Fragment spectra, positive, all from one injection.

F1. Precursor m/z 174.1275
51.022   9800 [C4H3+] / 52.030   542 / 63.022   4121 [C5H3+] / 64.030   744 / 65.038   10000 [C5H5+] / 66.041   1146 / 67.039   930 / 75.021   2065 / 77.038   6167 [C6H5+] / 89.037   7559 [C7H5+] / 90.046   1731 / 91.054   3298 [C7H7+] / 92.049   1093 [C6H6N+] / 92.058   961 / 93.054   1398 / 101.040   903 / 102.046   2578 / 103.055   1170 [C8H7+] / 104.058   880 / 105.051   780 / 115.052   1331 [C9H7+] / 117.058   1516 / 127.049   585 / 128.047   1584 / 128.065   759 / 129.057   923 / 142.065   1318 / 156.082   489
Result: [M+H]+ of C12H15N; best candidate, uncertain: 2,2,4-Trimethyl-1,2-dihydroquinoline, CC1=CC(C)(C)Nc2ccccc21. Estimated probability 0.55. RT = 169 s.
Structure candidates for C12H15N [M+H]+, most likely first: 0.55 2,2,4-Trimethyl-1,2-dihydroquinoline, CC1=CC(C)(C)Nc2ccccc21; 0.45 not listed

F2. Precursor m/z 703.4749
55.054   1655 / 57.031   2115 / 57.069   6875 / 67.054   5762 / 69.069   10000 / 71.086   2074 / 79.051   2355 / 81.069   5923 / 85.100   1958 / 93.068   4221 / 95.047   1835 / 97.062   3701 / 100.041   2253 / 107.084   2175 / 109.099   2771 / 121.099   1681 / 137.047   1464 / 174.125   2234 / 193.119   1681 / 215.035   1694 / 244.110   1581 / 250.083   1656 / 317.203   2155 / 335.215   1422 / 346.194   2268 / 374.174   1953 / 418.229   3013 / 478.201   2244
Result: Low-mass fragments fit 85.100 C6H13+, 71.086 C5H11+, 69.069 C5H9+, 57.069 C4H9+, 55.054 C4H7+. RT = 172 s

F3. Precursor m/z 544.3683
57.068   824 / 105.070   731 [C8H9+] / 132.078   1927 / 144.083   963 / 158.095   2269 [C11H12N+] / 159.100   2063 / 171.103   1332 / 174.126   4355 [C12H16N+] / 183.102   991 / 184.110   1936 [C13H14N+] / 185.116   1113 / 198.127   9365 [C14H16N+] / 199.133   10000 / 200.139   1770 / 210.129   846 [C15H16N+] / 214.156   900 / 218.089   881 / 341.204   1305 / 355.213   1235 [C25H27N2+] / 356.225   1127 / 357.222   1427 / 371.240   1429 / 442.225   899 / 484.274   775 / 498.296   1373 / 499.293   1410 / 514.318   1409 [C36H40N3+] / 528.331   1340 [C37H42N3+]
Result: Ion C38H46N3+, likely [M+H]+ of C38H45N3; structure open. Estimated probability 0.73. RT = 176 s.
Structure candidates for C38H45N3 [M+H]+, most likely first: 0.09 CC1=CC(C)(C)Nc2ccc(Cc3cc(Cc4ccc5c(c4)C(C)=CC(C)(C)N5)c4c(c3)C(C)=CC(C)(C)N4)cc21; 0.05 CC1=CC(C)(C)Nc2ccc(C(C)(c3ccc4c(c3)C(C)=CC(C)(C)N4)c3ccc4c(c3)C(C)=CC(C)(C)N4)cc21 (in silico); 0.86 not listed

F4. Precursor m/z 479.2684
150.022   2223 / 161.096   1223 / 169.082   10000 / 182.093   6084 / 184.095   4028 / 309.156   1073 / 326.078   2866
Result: Tentative composition C28H41NaO3P+. This ion alone may not settle the call. RT = 179 s

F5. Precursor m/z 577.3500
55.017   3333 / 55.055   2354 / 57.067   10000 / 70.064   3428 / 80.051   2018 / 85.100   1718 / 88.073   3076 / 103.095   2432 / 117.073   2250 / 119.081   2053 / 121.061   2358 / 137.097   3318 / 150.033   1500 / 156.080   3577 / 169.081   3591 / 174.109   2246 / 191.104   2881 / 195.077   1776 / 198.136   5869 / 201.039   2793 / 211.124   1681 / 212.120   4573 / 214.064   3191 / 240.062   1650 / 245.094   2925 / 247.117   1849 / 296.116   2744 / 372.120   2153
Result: Low-mass fragments fit 137.097 C9H13O+, 85.100 C6H13+, 80.051 C5H6N+, 70.064 C4H8N+, 55.055 C4H7+, 55.017 C3H3O+. Possible markers: 70.064 (proline immonium). RT = 180 s

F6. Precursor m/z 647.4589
55.054   303 / 57.070   10000 [C4H9+] / 58.072   495 / 91.053   464 [C7H7+] / 92.056   448 / 95.048   1915 / 105.069   529 [C8H9+] / 118.077   192 / 119.084   318 / 125.089   227 / 127.054   179 / 131.082   182 / 132.089   215 / 141.007   435 / 141.065   176 / 146.100   221 / 147.116   3735 [C11H15+] / 148.120   499 / 159.017   315 / 161.130   490 [C12H17+] / 163.111   161 / 175.151   215 / 235.050   2388 [C12H12O3P+] / 236.054   566 / 291.113   668 / 292.119   262 / 329.162   162 / 377.461   235
Result: [M+H]+ of C42H63O3P; best candidate, uncertain: Irgafos 168, CC(C)(C)c1ccc(OP(Oc2ccc(C(C)(C)C)cc2C(C)(C)C)Oc2ccc(C(C)(C)C)cc2C(C)(C)C)c(C(C)(C)C)c1. Likely class: Benzene and substituted derivatives. Estimated probability 0.53. RT = 180 s.
Structure candidates for C42H63O3P [M+H]+, most likely first: 0.53 Irgafos 168, CC(C)(C)c1ccc(OP(Oc2ccc(C(C)(C)C)cc2C(C)(C)C)Oc2ccc(C(C)(C)C)cc2C(C)(C)C)c(C(C)(C)C)c1; 0.47 not listed

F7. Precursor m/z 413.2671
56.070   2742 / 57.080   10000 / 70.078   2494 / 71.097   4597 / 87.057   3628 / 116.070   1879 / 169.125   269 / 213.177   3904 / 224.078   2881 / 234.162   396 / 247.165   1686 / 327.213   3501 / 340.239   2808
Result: Tentative composition C24H38NaO4+. This scan alone may not settle the call. Much of the strong signal is not assigned to this ion. RT = 182 s

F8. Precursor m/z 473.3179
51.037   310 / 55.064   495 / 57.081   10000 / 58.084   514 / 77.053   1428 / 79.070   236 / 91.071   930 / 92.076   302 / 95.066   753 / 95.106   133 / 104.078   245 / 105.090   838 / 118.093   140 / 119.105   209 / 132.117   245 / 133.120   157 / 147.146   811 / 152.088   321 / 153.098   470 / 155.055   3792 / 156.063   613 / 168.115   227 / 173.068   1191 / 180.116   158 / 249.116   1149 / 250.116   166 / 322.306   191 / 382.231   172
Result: Composition C29H46O3P+; not identified further. This scan alone may not settle the call. Much of the strong signal is not assigned to this ion. RT = 184 s

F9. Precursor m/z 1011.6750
55.053   2622 [C4H7+] / 67.053   2708 / 69.070   3215 [C5H9+] / 71.047   1017 / 81.069   3267 [C6H9+] / 83.046   1097 [C3H8NaO+] / 83.083   1858 / 93.069   2568 [C7H9+] / 95.086   1672 [C7H11+] / 99.041   865 [C3H8NaO2+] / 99.080   927 [C6H11O+] / 101.076   717 / 105.069   895 / 107.084   1121 / 109.097   1971 / 335.216   6411 [C18H32NaO4+] / 336.220   1360 / 349.195   8384 / 350.202   1344 / 375.246   755 [C21H36NaO4+] / 389.227   1740 / 685.460   4741 / 686.462   2993 / 699.441   10000 / 700.445   3726 / 701.441   2036 / 703.464   827 / 1011.667   2939 [precursor]
Result: Tentative composition C57H96NaO13+. RT = 187 s

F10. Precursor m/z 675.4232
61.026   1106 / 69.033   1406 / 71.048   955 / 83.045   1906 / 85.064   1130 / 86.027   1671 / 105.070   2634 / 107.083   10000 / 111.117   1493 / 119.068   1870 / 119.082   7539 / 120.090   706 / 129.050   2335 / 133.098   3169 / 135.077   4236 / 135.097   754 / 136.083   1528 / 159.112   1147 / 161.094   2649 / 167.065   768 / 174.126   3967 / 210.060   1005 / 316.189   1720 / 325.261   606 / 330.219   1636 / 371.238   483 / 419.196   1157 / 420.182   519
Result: Low-mass fragments fit 111.117 C8H15+, 105.070 C8H9+. RT = 189 s

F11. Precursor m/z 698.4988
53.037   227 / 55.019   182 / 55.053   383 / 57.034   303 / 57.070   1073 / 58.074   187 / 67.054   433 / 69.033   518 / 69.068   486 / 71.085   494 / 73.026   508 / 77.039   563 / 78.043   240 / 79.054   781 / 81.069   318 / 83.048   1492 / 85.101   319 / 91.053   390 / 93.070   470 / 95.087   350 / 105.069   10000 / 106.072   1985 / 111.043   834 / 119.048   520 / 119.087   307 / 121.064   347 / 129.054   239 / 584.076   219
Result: Low-mass fragments fit 79.054 C6H7+, 57.070 C4H9+. RT = 192 s

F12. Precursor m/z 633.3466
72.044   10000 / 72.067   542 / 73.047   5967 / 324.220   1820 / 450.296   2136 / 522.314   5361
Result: Composition C40H51NaO3P+; not identified further. This ion alone may not settle the call. Much of the strong signal is not assigned to this ion. RT = 195 s

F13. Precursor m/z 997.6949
55.053   912 [C4H7+] / 57.069   961 [C4H9+] / 67.053   2029 [C5H7+] / 69.069   1005 [C5H9+] / 71.083   469 / 79.053   1335 / 81.034   530 [C5H5O+] / 81.068   844 / 83.083   617 / 85.062   489 / 85.098   537 / 93.068   1703 / 95.085   1750 [C7H11+] / 100.080   511 / 109.064   617 [C7H9O+] / 123.076   453 / 305.203   1011 / 317.205   570 [C18H30NaO3+] / 335.217   8501 / 336.219   1569 / 375.250   1171 / 376.257   473 / 389.222   622 / 557.329   699 / 685.459   10000 / 686.464   4187 / 687.466   2046 / 689.488   564
Result: Tentative composition C57H98NaO12+. RT = 195 s

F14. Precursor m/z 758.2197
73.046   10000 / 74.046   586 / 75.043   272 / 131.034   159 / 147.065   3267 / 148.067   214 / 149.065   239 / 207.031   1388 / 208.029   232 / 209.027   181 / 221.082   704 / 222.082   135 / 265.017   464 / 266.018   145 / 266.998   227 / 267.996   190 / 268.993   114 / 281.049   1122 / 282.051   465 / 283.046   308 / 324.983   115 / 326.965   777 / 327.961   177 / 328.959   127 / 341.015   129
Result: Likely siloxane background ion. Estimated probability 0.95. RT = 198 s

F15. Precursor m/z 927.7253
55.054   1442 [C4H7+] / 57.033   1366 [C3H5O+] / 57.070   1326 [C4H9+] / 67.054   3066 [C5H7+] / 69.068   3582 [C5H9+] / 71.083   1231 / 79.052   1022 / 81.068   1238 / 82.071   1307 / 83.084   2788 [C6H11+] / 84.086   836 / 85.099   2622 / 95.084   4375 / 97.101   861 [C7H13+] / 107.084   1555 / 109.100   1250 / 121.102   1471 [C9H13+] / 133.100   1440 / 158.097   856 / 305.211   844 [C19H29O3+] / 317.205   1011 [C18H30NaO3+] / 335.216   10000 [C18H32NaO4+] / 336.222   2296 / 615.493   1078 / 629.471   2098 / 671.478   1517 [C39H68NaO7+] / 704.685   1044 / 927.717   895 [precursor]
Result: Tentative composition C55H100NaO9+. RT = 199 s

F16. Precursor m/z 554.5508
55.015   215 / 55.054   998 [C4H7+] / 57.069   10000 [C4H9+] / 58.065   441 / 58.073   492 / 67.054   205 / 69.068   673 [C5H9+] / 70.065   3447 / 71.050   267 / 71.086   1423 [C5H11+] / 72.088   178 / 73.029   765 [C3H5O2+] / 74.060   255 / 79.052   248 / 81.067   307 / 83.085   279 / 85.101   316 / 88.074   3179 / 89.068   138 / 95.085   135 / 102.089   605 / 107.087   263 / 109.098   195 / 110.104   218 / 130.108   248 / 283.262   137 / 311.293   149 / 363.051   196
Result: Tentative composition C35H72NO3+. Estimated probability 0.88. RT = 209 s

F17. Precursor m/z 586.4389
55.055   397 / 57.070   10000 [C4H9+] / 91.053   668 [C7H7+] / 104.059   200 / 105.069   184 / 112.030   120 / 120.055   121 / 131.080   160 / 147.117   798 [C11H15+] / 148.118   125 / 153.069   147 / 156.019   933 / 159.114   208 / 161.130   139 / 170.035   1166 / 174.031   1105 [C6H9NO3P+] / 184.049   848 / 212.082   132 / 226.095   458 / 230.091   726 [C10H17NO3P+] / 231.097   182 / 240.113   145 / 241.110   126 / 250.061   4912 [C12H13NO3P+] / 251.068   352 / 306.123   944 [C16H21NO3P+] / 307.130   613 / 362.181   417
Result: Tentative composition C36H61NO3P+. Likely class: Benzene and substituted derivatives. Estimated probability 0.54. RT = 210 s

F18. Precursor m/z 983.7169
55.052   4192 / 59.038   2191 / 67.055   3271 [C5H7+] / 69.070   1581 [C5H9+] / 79.055   4302 [C6H7+] / 81.068   2715 / 83.048   2642 / 93.073   1483 / 95.087   2729 / 97.066   1617 [C6H9O+] / 97.099   1537 / 109.102   5420 [C8H13+] / 119.081   1532 / 121.102   5654 [C9H13+] / 139.110   1709 / 155.140   2115 / 335.218   10000 / 336.222   1897 / 349.198   3511 / 353.220   1482 / 375.251   1887 / 671.481   9419 / 672.482   4316 / 673.481   2234 / 685.458   5532 [C39H66NaO8+] / 686.461   3889 / 686.549   1360 / 983.716   5029 [precursor]
Result: Ion C57H100NaO11+, likely [M+Na]+ of C57H100O11; structure open. Likely class: Glycerolipids. Estimated probability 0.92. RT = 211 s

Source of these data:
Sample origin: Antarctic bacteria
Mass spectrometer: Agilent QTOF
Preparation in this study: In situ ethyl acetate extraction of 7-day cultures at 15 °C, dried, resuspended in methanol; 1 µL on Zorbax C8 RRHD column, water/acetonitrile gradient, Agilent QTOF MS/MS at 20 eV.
This injection: medium: ES
Data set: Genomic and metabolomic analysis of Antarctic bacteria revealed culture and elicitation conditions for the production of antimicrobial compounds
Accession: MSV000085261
